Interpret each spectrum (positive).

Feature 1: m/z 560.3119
- strong, over 50%: 104.1057 [C5H14NO+]
- medium, 15 to 50%: 184.0762 [C12H10NO+]; 501.2567; 560.3143 [precursor]
- weak, up to 15%: 86.0895; 86.1012; 270.7922; 326.7236; 382.6999; 463.2094; 499.1541; 501.1969; 501.2818; 502.3143; 520.3111; 520.3464; 542.3064; 542.3391
ID: Likely the lipid LPC 18:1 (C26H52NO7P, [M+K]+). Another ion of the same compound would help confirm this. Eluted at 3.1 min.

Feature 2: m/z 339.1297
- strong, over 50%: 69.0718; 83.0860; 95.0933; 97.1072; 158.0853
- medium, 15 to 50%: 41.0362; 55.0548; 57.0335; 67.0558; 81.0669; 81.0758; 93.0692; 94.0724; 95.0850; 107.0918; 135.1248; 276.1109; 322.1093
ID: Fragments with one fitting formula: 83.0860 C6H11+, 57.0335 C3H5O+, 55.0548 C4H7+. The spectrum may be mixed. Eluted at 3.1 min.

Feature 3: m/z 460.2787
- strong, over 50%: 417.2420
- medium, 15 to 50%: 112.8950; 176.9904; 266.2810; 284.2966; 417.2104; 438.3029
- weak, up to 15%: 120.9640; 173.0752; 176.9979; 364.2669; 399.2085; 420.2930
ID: Composition C21H44NNaO6P+; not identified further. Another ion of the same compound would help confirm this. Much of the strong signal is not assigned to this ion. Eluted at 3.1 min.

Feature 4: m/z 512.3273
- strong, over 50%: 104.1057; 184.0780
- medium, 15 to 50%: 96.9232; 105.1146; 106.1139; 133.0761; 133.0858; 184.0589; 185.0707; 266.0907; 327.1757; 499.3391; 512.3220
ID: Fragments with one fitting formula: 105.1146 C3H13N4+, 104.1057 C5H14NO+. Eluted at 3.1 min.

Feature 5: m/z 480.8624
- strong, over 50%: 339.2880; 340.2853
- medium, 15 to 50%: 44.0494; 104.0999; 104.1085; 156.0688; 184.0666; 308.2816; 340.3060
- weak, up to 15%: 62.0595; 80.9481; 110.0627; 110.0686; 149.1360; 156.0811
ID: Fragments with one fitting formula: 156.0811 C11H10N+, 62.0595 C2H8NO+, 44.0494 C2H6N+. The spectrum may be mixed. Eluted at 3.2 min.

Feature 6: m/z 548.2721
- strong, over 50%: 505.2284 [C25H39NaO7P+ (loss of C2H5N)]
- medium, 15 to 50%: 184.0685; 487.1803; 505.2031; 505.2726 [C26H43NaO6P+ (loss of HNCO)]; 548.2783 [precursor]
ID: Likely the lipid LPE 22:6 (C27H44NO7P, [M+Na]+). Another ion of the same compound would help confirm this. The spectrum may be mixed. Eluted at 3.2 min.

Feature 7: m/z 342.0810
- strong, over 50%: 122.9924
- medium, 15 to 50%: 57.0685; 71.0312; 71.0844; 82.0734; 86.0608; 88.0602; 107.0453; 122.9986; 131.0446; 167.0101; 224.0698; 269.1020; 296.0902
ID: Fragments with one fitting formula: 86.0608 C4H8NO+, 71.0844 C5H11+, 57.0685 C4H9+. The spectrum may be mixed. Eluted at 3.2 min.

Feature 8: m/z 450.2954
- strong, over 50%: 86.0960 [C5H12N+]; 179.0358; 183.0346
ID: Tentatively the lipid LPC 14:0 (C22H46NO7P, [M+H-H2O]+). Eluted at 3.2 min.

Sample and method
Organism: Homo sapiens
Instrument: ABI Sciex 6600 TripleTOF
Sample: genotype: wild type; strain: PLC/PRF/5 (PLC) hepatocellular carcinoma cell line; material: Cultured cells; chromatography: HILIC; ACQUITY UPLC BEH Amide (100 x 2.1mm,1.7um)
Data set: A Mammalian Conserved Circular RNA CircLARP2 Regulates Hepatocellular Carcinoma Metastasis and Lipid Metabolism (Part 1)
